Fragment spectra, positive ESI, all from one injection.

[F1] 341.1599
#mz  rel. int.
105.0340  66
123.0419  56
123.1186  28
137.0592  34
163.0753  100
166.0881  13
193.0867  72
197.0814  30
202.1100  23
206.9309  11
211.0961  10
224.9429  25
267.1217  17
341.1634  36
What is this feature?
Ion formula probably C17H25O7+. Another ion of the same compound would help confirm this. RT 3.1 min.
Peaks: 105.0340 C7H5O+ | 163.0753 C10H11O2+ | 193.0867 C11H13O3+ | 197.0814 C10H13O4+ | 341.1634 C17H25O7+ precursor

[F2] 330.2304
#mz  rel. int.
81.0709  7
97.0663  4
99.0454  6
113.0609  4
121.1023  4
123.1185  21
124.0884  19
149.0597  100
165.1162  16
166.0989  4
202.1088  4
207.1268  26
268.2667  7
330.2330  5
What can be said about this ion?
By mass alone: 81.0709 C6H9+. Candidate ion formulas, none certain: C16H33N3O2P+ (60% of fragment height). RT 3.8 min.

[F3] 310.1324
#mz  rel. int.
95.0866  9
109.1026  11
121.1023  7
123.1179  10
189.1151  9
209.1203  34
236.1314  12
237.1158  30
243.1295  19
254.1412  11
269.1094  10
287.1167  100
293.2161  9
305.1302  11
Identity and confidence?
By mass alone: 121.1023 C9H13+, 95.0866 C7H11+. RT 4.7 min.

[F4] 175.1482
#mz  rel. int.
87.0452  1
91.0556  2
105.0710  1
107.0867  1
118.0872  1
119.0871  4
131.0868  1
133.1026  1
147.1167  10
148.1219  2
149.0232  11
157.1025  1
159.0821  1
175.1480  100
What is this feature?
Composition C13H19+; not identified further. Possibly formed in the source. RT 4.8 min.

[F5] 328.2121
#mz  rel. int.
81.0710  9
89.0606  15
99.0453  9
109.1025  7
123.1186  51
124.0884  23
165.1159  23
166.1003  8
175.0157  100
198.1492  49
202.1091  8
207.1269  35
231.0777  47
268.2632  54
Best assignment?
Ion formula probably C17H30NO5+. Another ion of the same compound would help confirm this. Much of the strong signal is not assigned to this ion. RT 4.0 min.

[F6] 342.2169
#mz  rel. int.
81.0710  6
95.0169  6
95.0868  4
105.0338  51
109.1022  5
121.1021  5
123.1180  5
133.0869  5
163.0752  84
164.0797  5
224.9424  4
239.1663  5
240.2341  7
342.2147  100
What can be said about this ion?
By mass alone: 133.0869 C6H13O3+, 121.1021 C9H13+, 109.1022 C8H13+, 81.0710 C6H9+. Candidate ion formulas, none certain: C20H28N3O2+ (54% of fragment height). RT 4.8 min.

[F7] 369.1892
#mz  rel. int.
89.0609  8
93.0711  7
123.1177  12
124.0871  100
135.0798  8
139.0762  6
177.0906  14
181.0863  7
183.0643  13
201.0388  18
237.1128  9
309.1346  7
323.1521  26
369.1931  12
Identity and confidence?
By mass alone: 124.0871 C6H10N3+. Candidate ion formulas, none certain: C13H30N4O6P+ (83% of fragment height). RT 4.1 min.

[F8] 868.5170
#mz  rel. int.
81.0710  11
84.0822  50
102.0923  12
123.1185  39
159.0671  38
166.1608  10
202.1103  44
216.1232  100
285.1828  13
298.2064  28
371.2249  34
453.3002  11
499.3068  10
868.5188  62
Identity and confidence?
By mass alone: 159.0671 C8H7N4+, 102.0923 C5H12NO+, 81.0710 C6H9+. RT 4.2 min.

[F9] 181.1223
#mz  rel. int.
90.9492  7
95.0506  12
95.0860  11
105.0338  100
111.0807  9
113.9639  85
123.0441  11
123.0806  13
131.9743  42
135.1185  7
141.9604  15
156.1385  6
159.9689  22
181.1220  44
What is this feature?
Composition C11H17O2+; not identified further. Another ion of the same compound would help confirm this. Much of the strong signal is not assigned to this ion. RT 4.8 min.

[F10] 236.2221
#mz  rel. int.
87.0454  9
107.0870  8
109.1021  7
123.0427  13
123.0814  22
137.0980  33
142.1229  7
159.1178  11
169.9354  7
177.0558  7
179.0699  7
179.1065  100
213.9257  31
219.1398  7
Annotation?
Unassigned. RT 3.5 min.

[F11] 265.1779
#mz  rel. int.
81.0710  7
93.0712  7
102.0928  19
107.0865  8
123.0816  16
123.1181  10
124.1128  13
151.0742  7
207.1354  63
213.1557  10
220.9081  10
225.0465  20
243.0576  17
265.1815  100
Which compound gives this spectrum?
By mass alone: 81.0710 C6H9+. RT 3.7 min.

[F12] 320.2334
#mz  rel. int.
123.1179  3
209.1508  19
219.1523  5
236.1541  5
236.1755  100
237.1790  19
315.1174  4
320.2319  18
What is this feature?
Candidate ion formulas, none certain: C18H30N3O2+ (42% of fragment height). RT 4.7 min.

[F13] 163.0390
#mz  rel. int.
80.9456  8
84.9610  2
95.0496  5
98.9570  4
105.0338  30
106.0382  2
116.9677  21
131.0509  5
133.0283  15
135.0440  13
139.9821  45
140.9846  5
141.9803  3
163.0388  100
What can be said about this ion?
Ion formula probably C9H7O3+. RT 3.5 min.

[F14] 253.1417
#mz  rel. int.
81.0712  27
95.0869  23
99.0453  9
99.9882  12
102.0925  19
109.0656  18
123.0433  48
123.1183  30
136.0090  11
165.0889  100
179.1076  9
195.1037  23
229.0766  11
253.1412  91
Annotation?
Ion formula probably C12H22NaO4+. This spectrum alone may not be enough to confirm it. RT 3.0 min.

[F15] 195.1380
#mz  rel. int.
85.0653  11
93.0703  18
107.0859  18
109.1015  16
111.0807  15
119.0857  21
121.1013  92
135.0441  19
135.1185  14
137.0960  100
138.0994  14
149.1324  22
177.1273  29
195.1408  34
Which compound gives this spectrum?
Composition C12H19O2+; not identified further. This scan alone may not settle the call. RT 3.4 min.
Peaks: 85.0653 C5H9O+ | 93.0703 C7H9+ | 107.0859 C8H11+ loss of C4H8O2 | 109.1015 C8H13+ loss of C4H6O2 | 111.0807 C7H11O+ loss of C5H8O | 119.0857 C9H11+ loss of C3H8O2 | 121.1013 C9H13+ loss of C3H6O2 | 137.0960 C9H13O+ loss of C3H6O | 149.1324 C11H17+ loss of CH2O2 | 177.1273 C12H17O+ loss of H2O | 195.1408 C12H19O2+ precursor

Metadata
Listed for the study as a whole: Homo sapiens, environmental samples
Mass spectrometer: Orbitrap (Q-Exactive)
Study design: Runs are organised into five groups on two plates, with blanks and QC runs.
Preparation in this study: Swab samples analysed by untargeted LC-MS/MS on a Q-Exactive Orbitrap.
Material: swab
